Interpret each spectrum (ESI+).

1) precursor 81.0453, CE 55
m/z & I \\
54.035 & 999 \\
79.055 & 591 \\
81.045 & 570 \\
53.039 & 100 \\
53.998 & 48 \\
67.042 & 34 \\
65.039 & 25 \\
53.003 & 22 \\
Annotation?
C4H5N2+; most likely C4H4N2 as [M+H]+. No structure assigned. RT = 859 s.
Chance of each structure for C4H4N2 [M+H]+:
- Pyrazine, c1cnccn1 (28%)
- Pyrimidine, c1cncnc1 (16%)
- Pyridazine, c1ccnnc1 (5%)
- something else (51%)
Fragment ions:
- 54.035 = C3H4N+
- 81.045 = C4H5N2+ (precursor)

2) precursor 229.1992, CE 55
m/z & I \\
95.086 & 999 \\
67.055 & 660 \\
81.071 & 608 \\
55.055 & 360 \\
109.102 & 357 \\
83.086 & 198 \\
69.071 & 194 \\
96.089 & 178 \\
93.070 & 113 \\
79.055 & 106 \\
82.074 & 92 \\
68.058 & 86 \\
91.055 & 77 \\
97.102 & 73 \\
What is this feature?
Composition C13H26NO2+; not identified further. What was isolated is the M+1 isotope of that ion. RT = 859 s

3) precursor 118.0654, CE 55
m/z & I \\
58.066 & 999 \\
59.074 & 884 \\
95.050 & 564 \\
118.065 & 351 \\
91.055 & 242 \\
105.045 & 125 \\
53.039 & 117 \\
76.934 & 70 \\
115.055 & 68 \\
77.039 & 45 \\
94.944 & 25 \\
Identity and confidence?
Composition C8H8N+; not identified further. RT = 860 s

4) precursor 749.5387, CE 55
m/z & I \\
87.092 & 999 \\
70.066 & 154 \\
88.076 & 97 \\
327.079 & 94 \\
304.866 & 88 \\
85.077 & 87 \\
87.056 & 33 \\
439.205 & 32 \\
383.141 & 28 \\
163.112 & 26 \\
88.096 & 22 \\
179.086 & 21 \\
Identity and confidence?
Fragments with one fitting formula: 88.076 C4H10NO+, 87.092 C4H11N2+, 85.077 C4H9N2+, 70.066 C4H8N+. Candidate ion formulas, none certain: C36H73N6O10+, score 0.12. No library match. RT = 849 s

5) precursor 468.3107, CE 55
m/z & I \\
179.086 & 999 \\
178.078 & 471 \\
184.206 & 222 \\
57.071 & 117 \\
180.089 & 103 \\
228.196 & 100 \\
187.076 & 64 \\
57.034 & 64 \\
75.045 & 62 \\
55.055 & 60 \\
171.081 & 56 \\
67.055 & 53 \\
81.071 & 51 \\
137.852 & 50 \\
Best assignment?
Tentative composition C29H42NO4+. RT = 843 s.
Fragment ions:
- 55.055 = C4H7+
- 57.034 = C3H5O+
- 57.071 = C4H9+
- 67.055 = C5H7+
- 75.045 = C3H7O2+
- 81.071 = C6H9+
- 171.081 = C12H11O+
- 178.078 = C14H10+•
- 179.086 = C14H11+
- 184.206 = C12H26N+
- 187.076 = C12H11O2+
- 228.196 = C13H26NO2+

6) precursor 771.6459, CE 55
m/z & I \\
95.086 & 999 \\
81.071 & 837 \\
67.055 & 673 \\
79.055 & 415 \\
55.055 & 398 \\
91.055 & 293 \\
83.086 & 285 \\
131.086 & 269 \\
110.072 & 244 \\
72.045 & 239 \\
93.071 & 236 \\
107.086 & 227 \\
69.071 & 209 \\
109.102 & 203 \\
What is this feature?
Fragments with one fitting formula: 131.086 C10H11+, 110.072 C5H8N3+, 109.102 C8H13+, 107.086 C8H11+, 95.086 C7H11+, 93.071 C7H9+, 91.055 C7H7+, 83.086 C6H11+, 81.071 C6H9+, 79.055 C6H7+. No formula scored well. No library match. RT = 859 s

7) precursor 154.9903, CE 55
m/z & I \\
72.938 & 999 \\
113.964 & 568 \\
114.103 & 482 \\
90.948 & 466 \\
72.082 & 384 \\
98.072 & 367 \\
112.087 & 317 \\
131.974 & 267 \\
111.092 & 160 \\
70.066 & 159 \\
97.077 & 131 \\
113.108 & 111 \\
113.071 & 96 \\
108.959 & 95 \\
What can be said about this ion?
No formula scored well. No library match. RT = 844 s

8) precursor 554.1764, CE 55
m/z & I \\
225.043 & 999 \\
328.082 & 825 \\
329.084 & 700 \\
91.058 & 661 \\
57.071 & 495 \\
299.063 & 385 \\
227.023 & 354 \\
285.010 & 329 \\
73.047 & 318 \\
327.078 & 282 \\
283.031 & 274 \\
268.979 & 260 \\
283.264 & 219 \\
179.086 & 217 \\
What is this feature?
No formula scored well. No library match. RT = 847 s

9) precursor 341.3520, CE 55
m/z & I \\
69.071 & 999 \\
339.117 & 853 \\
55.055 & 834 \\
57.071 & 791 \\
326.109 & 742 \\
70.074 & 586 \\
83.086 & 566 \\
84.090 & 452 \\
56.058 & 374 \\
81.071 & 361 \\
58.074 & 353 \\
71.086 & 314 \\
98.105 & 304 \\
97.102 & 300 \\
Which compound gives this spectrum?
Fragments with one fitting formula: 97.102 C7H13+, 83.086 C6H11+, 81.071 C6H9+, 71.086 C5H11+, 69.071 C5H9+. No formula scored well. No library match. RT = 860 s

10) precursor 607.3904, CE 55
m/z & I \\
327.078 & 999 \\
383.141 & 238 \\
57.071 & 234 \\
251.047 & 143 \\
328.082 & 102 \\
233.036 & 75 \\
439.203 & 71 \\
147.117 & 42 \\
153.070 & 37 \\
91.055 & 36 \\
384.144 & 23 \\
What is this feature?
C38H56O4P+; most likely C38H55O4P as [M+H]+. No structure assigned. RT = 842 s

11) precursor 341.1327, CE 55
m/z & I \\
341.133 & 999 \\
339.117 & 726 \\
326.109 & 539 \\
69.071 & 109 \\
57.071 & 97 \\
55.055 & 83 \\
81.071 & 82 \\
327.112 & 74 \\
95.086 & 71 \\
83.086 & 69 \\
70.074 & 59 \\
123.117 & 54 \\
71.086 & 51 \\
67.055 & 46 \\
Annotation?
Fragments with one fitting formula: 123.117 C9H15+, 95.086 C7H11+, 83.086 C6H11+, 81.071 C6H9+, 71.086 C5H11+, 67.055 C5H7+. No formula scored well. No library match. The spectrum may be mixed. RT = 839 s

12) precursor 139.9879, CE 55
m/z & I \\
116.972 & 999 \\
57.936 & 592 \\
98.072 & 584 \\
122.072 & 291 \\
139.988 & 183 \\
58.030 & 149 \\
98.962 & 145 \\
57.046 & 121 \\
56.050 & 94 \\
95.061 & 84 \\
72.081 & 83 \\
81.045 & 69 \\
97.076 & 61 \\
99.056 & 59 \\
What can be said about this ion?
Reads as nickel adduct ion (NiC4H6N2+). RT = 854 s

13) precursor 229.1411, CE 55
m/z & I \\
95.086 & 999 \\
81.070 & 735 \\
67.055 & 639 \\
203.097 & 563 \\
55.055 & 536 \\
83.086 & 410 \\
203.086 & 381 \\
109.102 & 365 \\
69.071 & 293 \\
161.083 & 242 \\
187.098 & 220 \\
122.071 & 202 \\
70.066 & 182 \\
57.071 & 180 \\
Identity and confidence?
Fragments with one fitting formula: 122.071 C6H8N3+, 70.066 C4H8N+. No formula scored well. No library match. RT = 842 s

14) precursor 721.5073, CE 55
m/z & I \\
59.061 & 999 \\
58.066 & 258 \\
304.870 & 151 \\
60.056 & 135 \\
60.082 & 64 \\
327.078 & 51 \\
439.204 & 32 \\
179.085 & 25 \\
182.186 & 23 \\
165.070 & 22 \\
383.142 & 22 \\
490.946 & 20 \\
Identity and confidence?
Tentative composition C44H70N2O4P+. This ion alone may not settle the call. RT = 849 s.
Fragment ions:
- 58.066 = C3H8N+
- 59.061 = C2H7N2+
- 60.082 = C3H10N+

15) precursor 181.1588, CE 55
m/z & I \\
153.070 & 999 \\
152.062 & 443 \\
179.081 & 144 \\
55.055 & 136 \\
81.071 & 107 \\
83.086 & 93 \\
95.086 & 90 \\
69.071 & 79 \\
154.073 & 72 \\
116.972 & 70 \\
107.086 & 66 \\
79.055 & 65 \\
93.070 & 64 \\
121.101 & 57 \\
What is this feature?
Tentative composition C12H21O+. Much of the strong signal is not assigned to this ion. The spectrum may be mixed. RT = 860 s

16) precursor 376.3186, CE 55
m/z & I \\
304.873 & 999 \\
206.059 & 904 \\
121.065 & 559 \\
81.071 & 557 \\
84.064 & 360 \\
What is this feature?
Composition C22H43NNaO2+; not identified further. This ion alone may not settle the call. RT = 841 s

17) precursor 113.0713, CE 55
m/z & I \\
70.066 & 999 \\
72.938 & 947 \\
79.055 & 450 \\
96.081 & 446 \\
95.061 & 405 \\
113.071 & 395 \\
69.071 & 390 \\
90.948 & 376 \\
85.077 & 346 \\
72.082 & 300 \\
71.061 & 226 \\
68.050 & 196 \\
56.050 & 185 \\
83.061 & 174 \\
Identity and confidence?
Tentative composition C5H9N2O+. RT = 844 s

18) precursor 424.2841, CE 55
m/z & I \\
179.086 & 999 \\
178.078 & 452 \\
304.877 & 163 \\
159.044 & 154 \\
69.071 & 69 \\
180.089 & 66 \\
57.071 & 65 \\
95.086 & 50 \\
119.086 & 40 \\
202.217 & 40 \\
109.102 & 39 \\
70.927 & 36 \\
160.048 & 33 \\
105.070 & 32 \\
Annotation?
Candidate ion formulas, none certain: C27H38NO3+, score 0.52. Top candidate: [M+H]+ of C27H37NO3. Under C27H38NO3+: peaks explained: 179.086 C14H11+, 159.044 C10H7O2+, 119.086 C9H11+, 95.086 C7H11+, 69.071 C5H9+, 57.071 C4H9+. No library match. RT = 842 s

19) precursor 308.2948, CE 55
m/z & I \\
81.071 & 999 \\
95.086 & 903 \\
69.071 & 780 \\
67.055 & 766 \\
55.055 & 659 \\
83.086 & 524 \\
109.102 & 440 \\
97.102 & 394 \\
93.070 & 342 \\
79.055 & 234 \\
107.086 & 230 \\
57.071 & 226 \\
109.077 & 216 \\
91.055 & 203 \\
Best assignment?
Tentatively the lipid FA 20:2 amide (C20H37NO, [M+H]+). RT = 845 s.
Fragment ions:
- 55.055 = C4H7+
- 57.071 = C4H9+
- 67.055 = C5H7+
- 69.071 = C5H9+
- 79.055 = C6H7+
- 81.071 = C6H9+
- 83.086 = C6H11+
- 91.055 = C7H7+
- 93.070 = C7H9+
- 95.086 = C7H11+
- 97.102 = C7H13+
- 107.086 = C8H11+
- 109.102 = C8H13+

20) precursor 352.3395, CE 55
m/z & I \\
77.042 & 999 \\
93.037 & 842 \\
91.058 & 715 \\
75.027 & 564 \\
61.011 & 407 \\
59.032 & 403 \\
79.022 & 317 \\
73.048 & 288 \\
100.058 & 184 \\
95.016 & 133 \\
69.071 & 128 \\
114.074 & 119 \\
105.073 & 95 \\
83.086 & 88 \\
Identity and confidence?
Fragments with one fitting formula: 83.086 C6H11+. No formula scored well. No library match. RT = 848 s

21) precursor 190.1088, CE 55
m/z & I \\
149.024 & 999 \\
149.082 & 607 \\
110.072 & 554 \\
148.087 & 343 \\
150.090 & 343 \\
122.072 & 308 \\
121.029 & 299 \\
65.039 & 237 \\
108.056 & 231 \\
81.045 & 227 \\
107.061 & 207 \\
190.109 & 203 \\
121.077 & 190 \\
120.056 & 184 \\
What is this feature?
Composition C9H12N5+; not identified further. RT = 845 s.
Fragment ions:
- 65.039 = C5H5+
- 81.045 = C4H5N2+
- 107.061 = C6H7N2+
- 108.056 = C5H6N3+
- 110.072 = C5H8N3+
- 120.056 = C6H6N3+
- 121.077 = C7H9N2+
- 122.072 = C6H8N3+
- 148.087 = C8H10N3+
- 149.082 = C7H9N4+
- 150.090 = C7H10N4+•
- 190.109 = C9H12N5+ (precursor)

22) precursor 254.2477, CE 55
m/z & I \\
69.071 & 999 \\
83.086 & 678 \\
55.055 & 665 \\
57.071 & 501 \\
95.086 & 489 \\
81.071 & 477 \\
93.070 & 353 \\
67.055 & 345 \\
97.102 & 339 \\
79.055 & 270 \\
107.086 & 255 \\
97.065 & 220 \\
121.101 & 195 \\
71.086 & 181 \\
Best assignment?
Tentatively the lipid FA 16:1 amide (C16H31NO, [M+H]+). The spectrum may be mixed. RT = 861 s.
Fragment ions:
- 55.055 = C4H7+
- 57.071 = C4H9+
- 67.055 = C5H7+
- 69.071 = C5H9+
- 71.086 = C5H11+
- 79.055 = C6H7+
- 81.071 = C6H9+
- 83.086 = C6H11+
- 93.070 = C7H9+
- 95.086 = C7H11+
- 97.065 = C6H9O+
- 97.102 = C7H13+
- 107.086 = C8H11+
- 121.101 = C9H13+

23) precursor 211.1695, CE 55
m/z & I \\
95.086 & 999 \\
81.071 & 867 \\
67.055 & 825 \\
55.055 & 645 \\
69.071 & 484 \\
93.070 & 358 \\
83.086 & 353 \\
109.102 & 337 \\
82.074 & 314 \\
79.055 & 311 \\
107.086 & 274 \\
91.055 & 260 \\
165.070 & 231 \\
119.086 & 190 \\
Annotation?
Likely the lipid FA 13:1;O (C13H24O3, [M+H-H2O]+). RT = 857 s.
Fragment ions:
- 55.055 = C4H7+
- 67.055 = C5H7+
- 69.071 = C5H9+
- 79.055 = C6H7+
- 81.071 = C6H9+
- 83.086 = C6H11+
- 91.055 = C7H7+
- 93.070 = C7H9+
- 95.086 = C7H11+
- 107.086 = C8H11+
- 109.102 = C8H13+

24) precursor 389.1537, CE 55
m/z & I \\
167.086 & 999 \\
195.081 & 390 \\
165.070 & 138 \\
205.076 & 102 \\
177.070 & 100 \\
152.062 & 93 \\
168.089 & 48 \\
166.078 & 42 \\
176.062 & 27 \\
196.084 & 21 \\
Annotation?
Candidate ion formulas, none certain: C28H21O2+, score 0.75; C20H25N2O4S+, score 0.24. Under C28H21O2+: fragments: 195.081 C14H11O+, 177.070 C14H9+, 167.086 C13H11+, 165.070 C13H9+. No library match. RT = 841 s

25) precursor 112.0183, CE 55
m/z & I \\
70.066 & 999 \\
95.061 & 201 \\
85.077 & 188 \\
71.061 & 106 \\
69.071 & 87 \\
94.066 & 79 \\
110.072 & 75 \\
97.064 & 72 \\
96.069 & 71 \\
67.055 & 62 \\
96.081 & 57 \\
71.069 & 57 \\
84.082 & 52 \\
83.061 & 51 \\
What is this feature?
No formula scored well. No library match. The spectrum may be mixed. RT = 860 s

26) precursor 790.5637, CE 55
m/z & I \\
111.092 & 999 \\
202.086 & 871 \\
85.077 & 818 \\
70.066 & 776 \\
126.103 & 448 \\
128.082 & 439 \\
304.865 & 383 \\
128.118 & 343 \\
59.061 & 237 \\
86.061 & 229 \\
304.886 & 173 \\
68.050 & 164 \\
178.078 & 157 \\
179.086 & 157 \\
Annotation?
Fragments with one fitting formula: 128.118 C6H14N3+, 128.082 C5H10N3O+, 126.103 C6H12N3+, 111.092 C6H11N2+, 86.061 C4H8NO+, 85.077 C4H9N2+, 70.066 C4H8N+. No formula scored well. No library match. RT = 853 s

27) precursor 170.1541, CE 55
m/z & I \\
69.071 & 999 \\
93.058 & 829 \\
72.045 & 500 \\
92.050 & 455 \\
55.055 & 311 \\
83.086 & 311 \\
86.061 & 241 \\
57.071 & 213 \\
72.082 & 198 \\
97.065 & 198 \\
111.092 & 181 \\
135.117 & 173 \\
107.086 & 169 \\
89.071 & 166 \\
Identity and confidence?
C10H20NO+; most likely C10H19NO as [M+H]+. No structure assigned. RT = 858 s.
Fragment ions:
- 55.055 = C4H7+
- 57.071 = C4H9+
- 69.071 = C5H9+
- 72.045 = C3H6NO+
- 72.082 = C4H10N+
- 83.086 = C6H11+
- 86.061 = C4H8NO+
- 97.065 = C6H9O+
- 107.086 = C8H11+
- 135.117 = C10H15+

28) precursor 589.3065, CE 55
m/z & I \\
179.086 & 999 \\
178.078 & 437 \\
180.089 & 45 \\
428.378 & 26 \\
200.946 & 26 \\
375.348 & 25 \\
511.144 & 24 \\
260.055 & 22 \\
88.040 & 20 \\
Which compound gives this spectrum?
Tentative composition C38H41N2O4+. RT = 853 s.
Fragment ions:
- 178.078 = C14H10+•
- 179.086 = C14H11+

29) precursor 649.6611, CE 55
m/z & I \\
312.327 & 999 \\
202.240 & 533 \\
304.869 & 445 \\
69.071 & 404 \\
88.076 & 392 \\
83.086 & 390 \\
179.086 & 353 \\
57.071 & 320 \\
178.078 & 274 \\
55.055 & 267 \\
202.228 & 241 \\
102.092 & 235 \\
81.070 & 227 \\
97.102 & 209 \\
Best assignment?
Fragments with one fitting formula: 102.092 C5H12NO+, 97.102 C7H13+, 88.076 C4H10NO+, 83.086 C6H11+, 81.070 C6H9+. No formula scored well. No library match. RT = 846 s

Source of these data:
Source: Bacteroides thetaiotaomicron
Acquired on: Thermo Q-Exactive HF
Study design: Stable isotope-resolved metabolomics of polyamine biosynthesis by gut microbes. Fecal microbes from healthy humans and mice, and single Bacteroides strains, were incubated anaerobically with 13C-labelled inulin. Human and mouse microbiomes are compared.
Sample: treatment: 13C-labelled inulin tracer; strain: ATCC 29148; method: Fmoc-derivatization-LC-HRMS; material: microbial cells; time: 24 h
Project: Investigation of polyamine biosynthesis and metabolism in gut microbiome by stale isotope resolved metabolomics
